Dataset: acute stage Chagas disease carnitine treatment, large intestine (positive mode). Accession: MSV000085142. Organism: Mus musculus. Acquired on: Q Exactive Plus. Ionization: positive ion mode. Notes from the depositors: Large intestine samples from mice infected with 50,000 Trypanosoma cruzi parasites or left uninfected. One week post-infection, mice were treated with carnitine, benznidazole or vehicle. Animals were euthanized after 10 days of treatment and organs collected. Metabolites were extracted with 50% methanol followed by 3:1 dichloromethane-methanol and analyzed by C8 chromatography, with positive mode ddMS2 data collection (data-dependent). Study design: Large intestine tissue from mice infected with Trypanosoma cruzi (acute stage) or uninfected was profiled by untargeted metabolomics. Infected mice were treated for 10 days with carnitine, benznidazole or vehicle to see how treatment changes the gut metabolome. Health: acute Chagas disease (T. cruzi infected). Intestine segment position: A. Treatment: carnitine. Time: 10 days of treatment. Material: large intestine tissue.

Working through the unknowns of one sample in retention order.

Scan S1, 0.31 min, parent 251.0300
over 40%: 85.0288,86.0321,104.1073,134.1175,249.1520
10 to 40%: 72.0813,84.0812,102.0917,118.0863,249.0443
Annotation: By mass alone: 85.0288 C4H5O2+.

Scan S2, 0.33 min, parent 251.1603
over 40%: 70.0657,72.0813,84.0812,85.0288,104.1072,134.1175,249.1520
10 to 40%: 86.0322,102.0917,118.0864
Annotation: Best ion formula, uncertain: C10H23N2O5+.
Fragment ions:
- 134.1175: C6H16NO2+
- 118.0864: C5H12NO2+
- 104.1072: C5H14NO+
- 102.0917: C5H12NO+
- 85.0288: C4H5O2+
- 84.0812: C5H10N+
- 72.0813: C4H10N+
- 70.0657: C4H8N+

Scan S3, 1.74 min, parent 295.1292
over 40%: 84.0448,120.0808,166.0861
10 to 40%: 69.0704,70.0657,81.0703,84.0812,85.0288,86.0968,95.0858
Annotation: [M+H]+ of C14H18N2O5, probably Glutamylphenylalanine, NC(CCC(=O)NC(Cc1ccccc1)C(=O)O)C(=O)O. Class: Carboxylic acids and derivatives.
Fragment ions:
- 166.0861: C9H12NO2+ from *NC(Cc1ccccc1)C(=O)O
- 120.0808: C8H10N+ phenylalanine immonium
- 95.0858: C7H11+
- 86.0968: C5H12N+
- 85.0288: C4H5O2+
- 84.0812: C5H10N+
- 84.0448: C4H6NO+
- 81.0703: C6H9+
- 70.0657: C4H8N+
- 69.0704: C5H9+
Chance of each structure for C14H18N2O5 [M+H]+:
- Glutamylphenylalanine, NC(CCC(=O)NC(Cc1ccccc1)C(=O)O)C(=O)O: 0.84
- something else: 0.16

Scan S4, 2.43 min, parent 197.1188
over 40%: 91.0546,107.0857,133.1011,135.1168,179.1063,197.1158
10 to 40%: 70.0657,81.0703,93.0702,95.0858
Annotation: By mass alone: 135.1168 C10H15+, 133.1011 C10H13+, 107.0857 C8H11+, 95.0858 C7H11+, 93.0702 C7H9+, 91.0546 C7H7+, 81.0703 C6H9+. Often a marker: 91.0546 (benzyl or tropylium); isomers are possible.

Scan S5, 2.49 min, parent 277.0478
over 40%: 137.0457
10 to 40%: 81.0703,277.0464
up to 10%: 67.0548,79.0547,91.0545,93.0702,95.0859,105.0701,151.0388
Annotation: By mass alone: 105.0701 C8H9+, 95.0859 C7H11+, 93.0702 C7H9+, 91.0545 C7H7+, 81.0703 C6H9+, 79.0547 C6H7+, 67.0548 C5H7+. Tentative formulas, best first: C11H18O2PS2+, score 0.27; C13H13N2OS2+, score 0.08.

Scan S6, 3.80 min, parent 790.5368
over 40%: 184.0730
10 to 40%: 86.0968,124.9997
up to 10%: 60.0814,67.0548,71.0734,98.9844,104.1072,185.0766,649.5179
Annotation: Best ion formula, uncertain: C45H77NO8P+. Class: Glycerophospholipids.
Fragment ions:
- 184.0730: C5H15NO4P+
- 124.9997: C2H6O4P+
- 86.0968: C5H12N+
- 60.0814: C3H10N+

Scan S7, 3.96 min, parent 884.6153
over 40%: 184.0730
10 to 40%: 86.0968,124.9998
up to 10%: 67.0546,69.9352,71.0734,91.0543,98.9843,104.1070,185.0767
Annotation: Best ion formula, uncertain: C50H88NNaO8P+. This ion alone may not settle the call.
Fragment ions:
- 104.1070: C5H14NO+
- 86.0968: C5H12N+

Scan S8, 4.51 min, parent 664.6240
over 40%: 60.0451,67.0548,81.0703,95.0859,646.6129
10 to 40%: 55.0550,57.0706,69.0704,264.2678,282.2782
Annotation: Probably Cer 42:2;O3, C42H81NO4, as [M+H]+.
Fragment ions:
- 646.6129: C42H80NO3+ (loss of H2O)
- 264.2678: C18H34N+
- 95.0859: C7H11+
- 81.0703: C6H9+
- 69.0704: C5H9+
- 67.0548: C5H7+
- 60.0451: C2H6NO+
- 57.0706: C4H9+
- 55.0550: C4H7+

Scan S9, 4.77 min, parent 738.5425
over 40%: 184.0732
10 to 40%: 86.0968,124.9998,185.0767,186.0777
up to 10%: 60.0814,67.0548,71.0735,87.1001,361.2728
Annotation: A weak lead: PC O-34:5, C42H76NO7P, [M+H]+.
Fragment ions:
- 361.2728: C23H37O3+
- 184.0732: C5H15NO4P+
- 124.9998: C2H6O4P+
- 86.0968: C5H12N+
- 60.0814: C3H10N+

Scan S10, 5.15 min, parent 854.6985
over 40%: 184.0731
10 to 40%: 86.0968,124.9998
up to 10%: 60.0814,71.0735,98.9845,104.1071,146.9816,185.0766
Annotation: C50H97NO7P+; most likely C50H96NO7P as [M+H]+. No structure assigned. Class: Glycerophospholipids.
Fragment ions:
- 184.0731: C5H15NO4P+
- 124.9998: C2H6O4P+
- 86.0968: C5H12N+
- 60.0814: C3H10N+

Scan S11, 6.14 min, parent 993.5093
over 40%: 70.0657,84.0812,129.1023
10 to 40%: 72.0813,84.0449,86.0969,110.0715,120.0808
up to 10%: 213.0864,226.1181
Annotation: By mass alone: 120.0808 C8H10N+, 110.0715 C5H8N3+, 86.0969 C5H12N+, 84.0812 C5H10N+, 84.0449 C4H6NO+, 72.0813 C4H10N+, 70.0657 C4H8N+. Often a marker: 110.0715 (histidine immonium), 86.0969 (leucine or isoleucine immonium), 84.0812 (lysine or pipecolate immonium); isomers are possible.
